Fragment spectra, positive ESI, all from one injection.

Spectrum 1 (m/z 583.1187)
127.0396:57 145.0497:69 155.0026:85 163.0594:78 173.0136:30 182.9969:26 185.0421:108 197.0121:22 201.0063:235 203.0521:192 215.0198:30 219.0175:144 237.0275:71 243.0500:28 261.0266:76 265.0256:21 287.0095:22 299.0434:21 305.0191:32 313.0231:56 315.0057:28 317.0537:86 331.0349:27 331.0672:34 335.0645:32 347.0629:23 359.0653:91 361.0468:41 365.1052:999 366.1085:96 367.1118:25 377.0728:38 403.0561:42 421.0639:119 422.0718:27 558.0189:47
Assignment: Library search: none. No formula scored well. Losses from the precursor: C6H10O5 to 421.0639. Fragments with one fitting formula: 127.0396 C6H7O3+. RT = 0.7 min

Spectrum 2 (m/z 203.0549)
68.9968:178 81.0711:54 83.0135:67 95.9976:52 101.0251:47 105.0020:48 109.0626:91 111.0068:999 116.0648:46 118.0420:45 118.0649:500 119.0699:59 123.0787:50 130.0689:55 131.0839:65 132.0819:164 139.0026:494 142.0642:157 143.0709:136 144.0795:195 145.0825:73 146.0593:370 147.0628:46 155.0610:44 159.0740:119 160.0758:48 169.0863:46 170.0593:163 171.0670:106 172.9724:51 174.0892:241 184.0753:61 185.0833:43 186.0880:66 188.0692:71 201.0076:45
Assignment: Best ion formula, uncertain: C8H11O6+. This scan alone may not settle the call. Some main peaks are unassigned, so the spectrum may be mixed. RT = 0.7 min

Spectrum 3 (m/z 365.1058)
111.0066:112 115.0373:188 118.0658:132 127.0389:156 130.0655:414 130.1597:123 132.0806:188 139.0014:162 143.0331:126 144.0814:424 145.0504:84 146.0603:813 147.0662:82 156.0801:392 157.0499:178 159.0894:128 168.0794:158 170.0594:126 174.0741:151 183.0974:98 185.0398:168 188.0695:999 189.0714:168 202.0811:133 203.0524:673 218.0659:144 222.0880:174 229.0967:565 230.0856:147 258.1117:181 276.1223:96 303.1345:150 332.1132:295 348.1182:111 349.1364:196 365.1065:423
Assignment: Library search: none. No formula scored well. Losses from the precursor: C6H10O5 to 203.0524. Fragments with one fitting formula: 156.0801 C11H10N+, 144.0814 C10H10N+, 132.0806 C9H10N+, 130.1597 C8H20N+, 130.0655 C9H8N+, 118.0658 C8H8N+. Often a marker: 130.0655 (indole methylene); isomers are possible. RT = 0.8 min

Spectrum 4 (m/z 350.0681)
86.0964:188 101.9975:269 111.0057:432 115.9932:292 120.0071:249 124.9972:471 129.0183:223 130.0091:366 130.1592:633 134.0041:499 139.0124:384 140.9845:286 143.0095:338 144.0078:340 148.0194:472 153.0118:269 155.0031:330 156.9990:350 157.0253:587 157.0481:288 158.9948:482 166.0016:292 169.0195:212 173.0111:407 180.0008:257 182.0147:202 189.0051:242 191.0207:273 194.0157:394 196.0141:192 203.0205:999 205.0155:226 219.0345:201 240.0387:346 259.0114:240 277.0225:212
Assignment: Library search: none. No formula scored well. Fragments with one fitting formula: 130.1592 C8H20N+, 86.0964 C5H12N+. Often a marker: 86.0964 (leucine or isoleucine immonium); isomers are possible. RT = 0.9 min

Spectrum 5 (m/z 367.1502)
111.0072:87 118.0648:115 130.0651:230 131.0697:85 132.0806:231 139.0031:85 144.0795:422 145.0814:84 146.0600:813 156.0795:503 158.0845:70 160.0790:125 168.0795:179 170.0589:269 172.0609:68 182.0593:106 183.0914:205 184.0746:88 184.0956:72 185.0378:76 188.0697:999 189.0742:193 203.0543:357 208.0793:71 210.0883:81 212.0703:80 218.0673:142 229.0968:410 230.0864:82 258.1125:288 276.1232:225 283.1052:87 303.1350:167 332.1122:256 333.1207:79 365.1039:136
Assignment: Tentatively 1-beta-D-Glucopyranosyl-L-tryptophan, NC(Cc1cn(C2OC(CO)C(O)C(O)C2O)c2ccccc12)C(=O)O (C17H22N2O7, [M+H]+). Class: Nucleoside and nucleotide analogues. Confidence 0.69. RT = 0.9 min.
Peak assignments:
  111.0072 C5H3O3+
  118.0648 C8H8N+
  130.0651 C9H8N+
  132.0806 C9H10N+
  146.0600 C9H8NO+
  182.0593 C12H8NO+
  183.0914 C12H11N2+
  188.0697 C11H10NO2+
  203.0543 C8H11O6+
  229.0968 C13H13N2O2+
  258.1125 C15H16NO3+
  276.1232 C15H18NO4+ (C2H5NO3 lost)
  303.1350 C16H19N2O4+ (CH2O2 + H2O lost)
  332.1122 C17H18NO6+ (H2O + NH3 lost)
Structure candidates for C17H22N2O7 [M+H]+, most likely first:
  0.69 1-beta-D-Glucopyranosyl-L-tryptophan, NC(Cc1cn(C2OC(CO)C(O)C(O)C2O)c2ccccc12)C(=O)O
  0.09 Tryptophan 2-C-mannoside, NC(Cc1c(C2OC(CO)C(O)C(O)C2O)[nH]c2ccccc12)C(=O)O
  0.22 not listed

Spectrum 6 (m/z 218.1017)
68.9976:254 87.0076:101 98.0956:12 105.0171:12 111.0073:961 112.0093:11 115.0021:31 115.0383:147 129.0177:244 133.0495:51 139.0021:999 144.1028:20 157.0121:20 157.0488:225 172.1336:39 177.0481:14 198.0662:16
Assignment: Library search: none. No formula scored well. Fragments with one fitting formula: 115.0383 C5H7O3+, 87.0076 C3H3O3+. RT = 1.0 min

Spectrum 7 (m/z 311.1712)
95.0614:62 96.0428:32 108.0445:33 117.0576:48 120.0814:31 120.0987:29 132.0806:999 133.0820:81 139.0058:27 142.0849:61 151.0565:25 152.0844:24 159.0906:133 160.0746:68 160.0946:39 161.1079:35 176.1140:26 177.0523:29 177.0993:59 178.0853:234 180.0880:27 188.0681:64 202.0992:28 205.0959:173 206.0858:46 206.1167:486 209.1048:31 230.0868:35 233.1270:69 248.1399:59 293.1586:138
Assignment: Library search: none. Candidate ion formulas, none certain: C14H23N4O4+ (60% of fragment height). Fragments with one fitting formula: 132.0806 C9H10N+. RT = 2.6 min

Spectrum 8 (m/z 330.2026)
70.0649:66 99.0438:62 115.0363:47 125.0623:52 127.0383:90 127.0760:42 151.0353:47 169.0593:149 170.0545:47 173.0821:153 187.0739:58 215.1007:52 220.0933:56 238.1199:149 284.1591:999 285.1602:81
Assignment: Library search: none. Candidate ion formulas, none certain: C15H28N3O5+ (57% of fragment height). Losses from the precursor: C2H6O to 284.1591. Fragments with one fitting formula: 70.0649 C4H8N+. RT = 2.7 min

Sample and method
Source given for the study: food metagenome
Instrument: maXis
Preparation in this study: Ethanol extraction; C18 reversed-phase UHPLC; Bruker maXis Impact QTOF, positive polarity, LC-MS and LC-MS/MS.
Sample metadata: food: Plantain with butter and sugar; method: C18 RP-UHPLC, maXis Impact, positive mode; extract: ethanol; material: food; setting: Amazon food
Project: UrbanizationGradient Foods
